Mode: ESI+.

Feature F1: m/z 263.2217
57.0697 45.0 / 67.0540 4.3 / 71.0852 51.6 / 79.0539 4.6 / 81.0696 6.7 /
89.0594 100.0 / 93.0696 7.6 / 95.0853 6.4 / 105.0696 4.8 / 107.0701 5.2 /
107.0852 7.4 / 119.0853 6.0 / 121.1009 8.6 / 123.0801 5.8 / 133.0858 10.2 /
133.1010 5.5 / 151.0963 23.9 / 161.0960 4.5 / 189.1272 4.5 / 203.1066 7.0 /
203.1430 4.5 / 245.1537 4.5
[M+H]+ of C14H30O4; a weak lead is 2-[2-(2-octoxyethoxy)ethoxy]ethanol, CCCCCCCCOCCOCCOCCO or something close to it. Class: Organooxygen compounds. RT 544 s.
Ranked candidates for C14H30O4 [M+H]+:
  0.37 2-[2-(2-octoxyethoxy)ethoxy]ethanol, CCCCCCCCOCCOCCOCCO
  0.63 none of these
Peak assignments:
  57.0697 C4H9+
  67.0540 C5H7+
  71.0852 C5H11+
  79.0539 C6H7+
  81.0696 C6H9+
  93.0696 C7H9+
  95.0853 C7H11+
  105.0696 C8H9+
  107.0701 C4H11O3+
  107.0852 C8H11+
  119.0853 C9H11+
  121.1009 C9H13+
  123.0801 C8H11O+
  133.1010 C10H13+
  151.0963 C6H15O4+

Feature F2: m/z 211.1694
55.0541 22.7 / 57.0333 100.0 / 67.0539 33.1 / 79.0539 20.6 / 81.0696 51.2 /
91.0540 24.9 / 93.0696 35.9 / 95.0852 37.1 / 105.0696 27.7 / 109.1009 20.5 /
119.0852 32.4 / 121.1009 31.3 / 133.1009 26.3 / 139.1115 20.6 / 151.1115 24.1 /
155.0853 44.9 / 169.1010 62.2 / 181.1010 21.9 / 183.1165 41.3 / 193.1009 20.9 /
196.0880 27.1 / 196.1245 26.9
C13H23O2+; most likely C13H22O2 as [M+H]+. No structure assigned. RT 540 s.
Peak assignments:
  55.0541 C4H7+
  57.0333 C3H5O+
  67.0539 C5H7+
  79.0539 C6H7+
  81.0696 C6H9+
  91.0540 C7H7+
  93.0696 C7H9+
  95.0852 C7H11+
  105.0696 C8H9+
  109.1009 C8H13+
  121.1009 C9H13+
  133.1009 C10H13+
  139.1115 C9H15O+
  151.1115 C10H15O+

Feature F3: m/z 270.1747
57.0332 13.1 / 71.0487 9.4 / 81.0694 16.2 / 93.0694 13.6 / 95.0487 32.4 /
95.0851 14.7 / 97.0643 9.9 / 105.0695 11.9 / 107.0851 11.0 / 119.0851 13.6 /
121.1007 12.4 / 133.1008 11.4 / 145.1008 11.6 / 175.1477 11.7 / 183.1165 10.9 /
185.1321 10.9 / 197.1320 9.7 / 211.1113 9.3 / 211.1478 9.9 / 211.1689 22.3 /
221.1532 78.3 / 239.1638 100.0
Composition C12H24N5S+; not identified further. A better scan would help confirm this. Much of the strong signal is not assigned to this ion. RT 537 s.

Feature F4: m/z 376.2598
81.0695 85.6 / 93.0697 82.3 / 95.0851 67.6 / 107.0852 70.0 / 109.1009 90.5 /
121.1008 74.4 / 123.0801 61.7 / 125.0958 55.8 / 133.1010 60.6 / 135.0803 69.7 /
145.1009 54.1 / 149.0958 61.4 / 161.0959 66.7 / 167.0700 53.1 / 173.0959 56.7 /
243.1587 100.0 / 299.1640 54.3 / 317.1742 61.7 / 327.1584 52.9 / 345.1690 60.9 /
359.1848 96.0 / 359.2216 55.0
C21H34N3O3+; most likely C21H33N3O3 as [M+H]+. No structure assigned. Class: Benzene and substituted derivatives. A better scan would help confirm this. RT 540 s.
Ranked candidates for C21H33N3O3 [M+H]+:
  0.15 CC(C)(C)C(=O)Nc1cc(NC(=O)C(C)(C)C)cc(NC(=O)C(C)(C)C)c1
  0.85 none of these
Peak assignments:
  81.0695 C6H9+
  93.0697 C7H9+
  95.0851 C7H11+
  107.0852 C8H11+
  109.1009 C8H13+
  121.1008 C9H13+
  123.0801 C8H11O+
  125.0958 C8H13O+
  133.1010 C10H13+
  135.0803 C9H11O+
  145.1009 C11H13+
  149.0958 C10H13O+
  161.0959 C11H13O+
  167.0700 C9H11O3+
  173.0959 C12H13O+

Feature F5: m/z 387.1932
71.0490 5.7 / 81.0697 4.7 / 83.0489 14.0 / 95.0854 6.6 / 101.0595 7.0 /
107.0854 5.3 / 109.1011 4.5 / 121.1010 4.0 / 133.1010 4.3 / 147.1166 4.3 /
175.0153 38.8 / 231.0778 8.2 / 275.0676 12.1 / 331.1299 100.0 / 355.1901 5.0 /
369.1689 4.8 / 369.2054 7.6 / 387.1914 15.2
Formula candidates: C19H32O6P+, score 0.22. Neutral losses: C4H8 to 331.1299. Low-mass fragments fit 107.0854 C8H11+, 101.0595 C5H9O2+, 95.0854 C7H11+, 83.0489 C5H7O+, 71.0490 C4H7O+. RT 540 s.

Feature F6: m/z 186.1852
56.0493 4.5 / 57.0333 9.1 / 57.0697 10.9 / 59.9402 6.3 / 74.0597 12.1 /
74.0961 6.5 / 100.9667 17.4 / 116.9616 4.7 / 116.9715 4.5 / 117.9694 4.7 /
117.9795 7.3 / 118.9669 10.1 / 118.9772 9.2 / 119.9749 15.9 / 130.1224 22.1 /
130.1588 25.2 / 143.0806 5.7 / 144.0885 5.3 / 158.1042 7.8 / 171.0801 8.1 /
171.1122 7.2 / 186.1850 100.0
C11H24NO+; most likely C11H23NO as [M+H]+. No structure assigned. RT 541 s.

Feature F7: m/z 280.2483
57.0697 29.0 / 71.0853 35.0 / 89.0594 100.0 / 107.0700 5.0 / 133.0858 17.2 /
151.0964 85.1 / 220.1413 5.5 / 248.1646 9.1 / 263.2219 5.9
[M+NH4]+ of C14H30O4; best candidate, uncertain: 2-[2-(2-octoxyethoxy)ethoxy]ethanol, CCCCCCCCOCCOCCOCCO. Class: Organooxygen compounds. RT 544 s.
Ranked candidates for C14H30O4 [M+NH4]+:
  0.58 2-[2-(2-octoxyethoxy)ethoxy]ethanol, CCCCCCCCOCCOCCOCCO
  0.03 2-[2-[2-(2-ethylhexoxy)ethoxy]ethoxy]ethanol, CCCCC(CC)COCCOCCOCCO
  0.39 none of these
Peak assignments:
  57.0697 C4H9+
  71.0853 C5H11+
  107.0700 C4H11O3+
  151.0964 C6H15O4+
  263.2219 C14H31O4+

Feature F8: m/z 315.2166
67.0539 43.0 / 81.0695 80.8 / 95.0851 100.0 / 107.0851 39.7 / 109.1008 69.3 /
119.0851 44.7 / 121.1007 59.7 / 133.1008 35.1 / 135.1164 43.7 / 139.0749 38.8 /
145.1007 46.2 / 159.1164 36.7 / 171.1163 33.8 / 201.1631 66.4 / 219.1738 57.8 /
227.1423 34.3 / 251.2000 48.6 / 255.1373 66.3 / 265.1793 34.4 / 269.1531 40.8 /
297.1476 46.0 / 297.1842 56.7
C17H31O5+; most likely C17H30O5 as [M+H]+. No structure assigned. RT 537 s.
Peak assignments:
  67.0539 C5H7+
  81.0695 C6H9+
  95.0851 C7H11+
  107.0851 C8H11+
  109.1008 C8H13+
  119.0851 C9H11+
  121.1007 C9H13+
  133.1008 C10H13+
  135.1164 C10H15+
  139.0749 C8H11O2+
  145.1007 C11H13+
  159.1164 C12H15+
  171.1163 C13H15+
  201.1631 C15H21+
  219.1738 C15H23O+
  227.1423 C16H19O+
  251.2000 C16H27O2+
  265.1793 C16H25O3+

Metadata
Acquired on: Orbitrap Fusion Lumos
Preparation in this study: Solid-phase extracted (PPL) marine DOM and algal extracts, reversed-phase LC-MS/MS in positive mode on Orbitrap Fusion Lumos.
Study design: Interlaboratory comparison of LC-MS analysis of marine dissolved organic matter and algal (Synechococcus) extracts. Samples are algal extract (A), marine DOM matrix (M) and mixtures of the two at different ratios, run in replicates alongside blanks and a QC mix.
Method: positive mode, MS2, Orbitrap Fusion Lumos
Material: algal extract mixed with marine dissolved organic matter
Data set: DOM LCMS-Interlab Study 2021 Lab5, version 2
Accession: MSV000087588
